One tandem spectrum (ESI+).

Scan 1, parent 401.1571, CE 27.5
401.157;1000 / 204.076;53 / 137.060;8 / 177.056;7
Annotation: C20H26NaO7+; most likely C20H26O7 as [M+Na]+. No structure assigned.
Peaks:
  137.060 C8H9O2+
  204.076 C10H13NaO3+•
  401.157 C20H26NaO7+ precursor
Candidates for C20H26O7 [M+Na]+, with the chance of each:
  4,7,9,9'-Tetrahydroxy-3,3'-dimethoxy-8-O-4'-neolignan, COc1cc(C(O)C(CO)Oc2ccc(CCCO)cc2OC)ccc1O, p=37%
  CCc1cc(OC)c(OC(CO)C(O)c2ccc(OC)c(O)c2)c(OC)c1 (in silico), p=4%
  other, p=59%

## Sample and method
Study organism: Taxus wallichiana var. chinensis
MS platform: Q Exactive
Study: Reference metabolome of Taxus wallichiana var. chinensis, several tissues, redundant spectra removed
